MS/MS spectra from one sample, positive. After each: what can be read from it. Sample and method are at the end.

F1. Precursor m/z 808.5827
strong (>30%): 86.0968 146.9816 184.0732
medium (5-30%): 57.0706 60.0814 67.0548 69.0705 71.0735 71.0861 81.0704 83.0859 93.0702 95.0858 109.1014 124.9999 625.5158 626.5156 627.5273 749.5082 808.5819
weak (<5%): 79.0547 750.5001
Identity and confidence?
Ion formula probably C44H84NNaO8P+. Confidence 0.52. Elutes at 339 s.
Assigned peaks: 808.5819 precursor; 749.5082 C41H75NaO8P+ (C3H9N lost); 146.9816 C2H5NaO4P+; 109.1014 C8H13+; 95.0858 C7H11+; 93.0702 C7H9+; 86.0968 C5H12N+; 83.0859 C6H11+; 81.0704 C6H9+; 79.0547 C6H7+; 71.0861 C5H11+; 69.0705 C5H9+; 67.0548 C5H7+; 60.0814 C3H10N+; 57.0706 C4H9+

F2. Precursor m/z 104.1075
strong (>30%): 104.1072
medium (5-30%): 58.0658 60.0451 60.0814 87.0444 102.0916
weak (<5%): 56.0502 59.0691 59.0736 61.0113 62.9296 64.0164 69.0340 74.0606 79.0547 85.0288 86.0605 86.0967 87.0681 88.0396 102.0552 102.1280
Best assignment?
Ion formula probably C5H14NO+. Possibly formed in the source. Confidence 0.83. Elutes at 339 s.
Assigned peaks: 104.1072 precursor; 86.0967 C5H12N+ (H2O lost); 60.0814 C3H10N+ (C2H4O lost); 60.0451 C2H6NO+ (C3H8 lost); 58.0658 C3H8N+ (C2H6O lost); 56.0502 C3H6N+ (C2H8O lost)

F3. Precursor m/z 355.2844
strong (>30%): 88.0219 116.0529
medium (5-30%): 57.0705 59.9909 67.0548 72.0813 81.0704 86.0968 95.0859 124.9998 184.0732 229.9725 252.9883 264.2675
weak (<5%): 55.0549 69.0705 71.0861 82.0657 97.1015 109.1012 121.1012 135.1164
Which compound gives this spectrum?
Ion formula probably C21H39O4+. A better scan would help confirm this. Much of the strong signal is not assigned to this ion. Elutes at 339 s.

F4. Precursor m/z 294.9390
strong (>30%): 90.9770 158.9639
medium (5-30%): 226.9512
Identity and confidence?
Reads as inorganic or metal-containing ion. Confidence 0.80. Elutes at 335 s.

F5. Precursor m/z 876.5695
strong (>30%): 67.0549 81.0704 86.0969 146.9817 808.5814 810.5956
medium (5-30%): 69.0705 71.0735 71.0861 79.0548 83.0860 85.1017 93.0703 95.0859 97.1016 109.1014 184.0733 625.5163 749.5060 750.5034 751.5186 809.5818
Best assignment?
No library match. No formula scored well. Fragments with one fitting formula: 109.1014 C8H13+, 97.1016 C7H13+, 95.0859 C7H11+, 93.0703 C7H9+, 86.0969 C5H12N+, 85.1017 C6H13+, 83.0860 C6H11+, 81.0704 C6H9+, 79.0548 C6H7+, 71.0861 C5H11+, 69.0705 C5H9+, 67.0549 C5H7+. Elutes at 335 s.

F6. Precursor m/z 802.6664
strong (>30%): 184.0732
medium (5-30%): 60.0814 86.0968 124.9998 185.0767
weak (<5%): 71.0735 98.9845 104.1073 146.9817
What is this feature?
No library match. No formula scored well. Fragments with one fitting formula: 86.0968 C5H12N+, 60.0814 C3H10N+. Elutes at 337 s.

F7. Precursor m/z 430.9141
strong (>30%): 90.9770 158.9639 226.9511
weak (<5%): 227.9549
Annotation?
Reads as inorganic or metal-containing ion. Confidence 0.80. Elutes at 338 s.

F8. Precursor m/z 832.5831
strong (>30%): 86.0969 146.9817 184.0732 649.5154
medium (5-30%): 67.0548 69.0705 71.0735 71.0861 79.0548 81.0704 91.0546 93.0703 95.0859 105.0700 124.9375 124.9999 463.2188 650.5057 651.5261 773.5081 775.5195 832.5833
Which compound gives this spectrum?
Ion formula probably C46H84NNaO8P+. Confidence 0.57. Elutes at 335 s.
Assigned peaks: 832.5833 precursor; 773.5081 C43H75NaO8P+ (C3H9N lost); 146.9817 C2H5NaO4P+; 105.0700 C8H9+; 95.0859 C7H11+; 93.0703 C7H9+; 91.0546 C7H7+; 86.0969 C5H12N+; 81.0704 C6H9+; 79.0548 C6H7+; 71.0861 C5H11+; 69.0705 C5H9+; 67.0548 C5H7+

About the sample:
Sample origin: Mus musculus
Mass spectrometer: Q Exactive Plus
Study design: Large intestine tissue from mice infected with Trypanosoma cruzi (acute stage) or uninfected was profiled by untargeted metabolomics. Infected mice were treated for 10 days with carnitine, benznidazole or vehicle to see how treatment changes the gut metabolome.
This injection: material: large intestine tissue; intestine segment position: A; treatment: none (uninfected); health: uninfected; time: 10 days of treatment
Study: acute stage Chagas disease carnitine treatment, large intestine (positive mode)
